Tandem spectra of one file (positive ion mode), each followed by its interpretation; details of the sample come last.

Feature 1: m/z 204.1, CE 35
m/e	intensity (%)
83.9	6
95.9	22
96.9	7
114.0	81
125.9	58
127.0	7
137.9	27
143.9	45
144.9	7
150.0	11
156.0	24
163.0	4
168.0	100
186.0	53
Best ion formula, uncertain: C8H14NO5+. The call may need more than this one scan. RT = 36.6 min

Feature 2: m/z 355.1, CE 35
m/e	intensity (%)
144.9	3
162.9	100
Best ion formula, uncertain: C16H19O9+. The call may need more than this one scan. RT = 36.7 min

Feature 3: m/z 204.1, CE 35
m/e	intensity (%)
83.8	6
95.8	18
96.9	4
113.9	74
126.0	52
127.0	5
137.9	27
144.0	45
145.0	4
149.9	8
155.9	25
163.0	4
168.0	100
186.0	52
Best ion formula, uncertain: C8H14NO5+. The call may need more than this one scan. RT = 36.7 min

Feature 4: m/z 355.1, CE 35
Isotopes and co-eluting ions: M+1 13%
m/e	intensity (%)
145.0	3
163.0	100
Best ion formula, uncertain: C16H19O9+. The call may need more than this one scan. RT = 36.7 min

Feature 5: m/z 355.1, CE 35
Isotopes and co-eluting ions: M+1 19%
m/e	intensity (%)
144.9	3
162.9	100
Best ion formula, uncertain: C16H19O9+. The call may need more than this one scan. RT = 36.8 min

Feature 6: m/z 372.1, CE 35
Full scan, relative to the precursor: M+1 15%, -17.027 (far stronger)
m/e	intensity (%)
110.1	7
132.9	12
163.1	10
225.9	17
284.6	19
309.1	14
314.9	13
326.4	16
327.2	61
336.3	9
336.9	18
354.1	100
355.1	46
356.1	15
Best ion formula, uncertain: C16H22NO9+. The call may need more than this one scan. RT = 37.1 min

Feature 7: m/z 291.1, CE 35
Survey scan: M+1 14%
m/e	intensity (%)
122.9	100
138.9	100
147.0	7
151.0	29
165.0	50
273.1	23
Best ion formula, uncertain: C15H15O6+. The call may need more than this one scan. RT = 37.9 min

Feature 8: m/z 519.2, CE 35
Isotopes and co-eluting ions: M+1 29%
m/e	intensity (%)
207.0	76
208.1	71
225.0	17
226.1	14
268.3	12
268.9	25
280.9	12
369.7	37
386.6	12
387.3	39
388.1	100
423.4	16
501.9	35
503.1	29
Best ion formula, uncertain: C24H39O12+. The call may need more than this one scan. RT = 37.9 min

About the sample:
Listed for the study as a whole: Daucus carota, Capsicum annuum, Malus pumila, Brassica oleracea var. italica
Acquired on: LTQ-FT (Thermo Fisher Scientific)
This injection: organism: Malus pumila; tissue: fruit; isolate: KDRI2022_SE62_KP001
Title: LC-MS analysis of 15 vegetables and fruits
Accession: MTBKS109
